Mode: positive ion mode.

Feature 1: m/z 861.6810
184.0716:1, 678.6158:11, 802.5505:1, 802.6082:21 C46H86NNaO6P+ (C3H9N lost), 823.6694:1, 831.6454:1, 835.6664:2, 861.6808:100 precursor
ID: A weak lead: SM 44:3;O2, C49H95N2O6P, [M+Na]+. Another ion of the same compound would help confirm this. (p = 0.70). Retention 8.0 min.

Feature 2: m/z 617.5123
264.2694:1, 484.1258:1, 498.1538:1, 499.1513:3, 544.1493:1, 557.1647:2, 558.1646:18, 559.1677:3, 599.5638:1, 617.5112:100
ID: Tentative composition C37H70NaO5+. Another ion of the same compound would help confirm this. Retention 8.1 min.

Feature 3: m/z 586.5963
236.2364:53 C16H30N+, 250.2514:5 C17H32N+, 264.2671:37 C18H34N+, 369.3532:4, 551.5059:2, 586.5922:100 precursor
ID: Ion C40H76NO+, likely [M+H-2H2O]+ of C40H79NO3; structure open. (p = 0.83). Retention 8.5 min.

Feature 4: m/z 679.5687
59.0620:8, 175.1498:4, 293.2105:7 C18H29O3+, 311.2176:6, 369.3525:54 C27H45+, 616.1724:5, 618.1796:5, 619.1557:10, 619.1916:5, 621.5240:15 C42H69O3+ (C3H6O lost), 621.6461:7, 661.6656:4, 663.4448:5, 679.5663:100 precursor
ID: Ion formula C45H75O4+; adduct and structure open. Likely class: Steroids and steroid derivatives. This scan alone may not settle the call. (p = 0.92). Retention 8.8 min.

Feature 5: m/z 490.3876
83.0864:10, 100.1118:51 C6H14N+, 149.0208:3, 490.3903:100 precursor
ID: Tentative composition C30H52NO4+. (p = 0.87). Retention 8.8 min.

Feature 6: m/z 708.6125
59.0610:52, 264.2665:5 C18H34N+, 409.3305:8 C25H45O4+, 411.3458:24 C25H47O4+, 435.3458:21 C27H47O4+, 463.3769:7 C29H51O4+, 465.3938:4 C29H53O4+, 491.4085:6 C31H55O4+, 521.4594:6, 547.4754:7, 575.5059:19 C40H65NO+•, 608.6287:4 C40H82NO2+ (C3O4 lost), 632.6320:16, 708.6115:100 precursor
ID: Ion formula C43H82NO6+; adduct and structure open. Likely class: Glycerolipids. (p = 0.97). Retention 8.9 min.

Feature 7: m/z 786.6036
88.1123:3 C5H14N+, 184.0725:23 C5H15NO4P+, 699.5949:1, 786.6018:100 precursor
ID: Tentative composition C44H85NO8P+. Likely class: Glycerophospholipids. (p = 0.90). Retention 9.0 min.

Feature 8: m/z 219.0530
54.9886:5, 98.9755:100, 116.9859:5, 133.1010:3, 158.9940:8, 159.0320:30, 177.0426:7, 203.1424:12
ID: Likely metal adduct ion. (p = 0.60). Retention 9.1 min.

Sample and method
Source: Homo sapiens
Preparation in this study: Serum lipid extraction.
Method: LC-QTOF positive mode
Clinical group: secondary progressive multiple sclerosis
Material: serum
Title: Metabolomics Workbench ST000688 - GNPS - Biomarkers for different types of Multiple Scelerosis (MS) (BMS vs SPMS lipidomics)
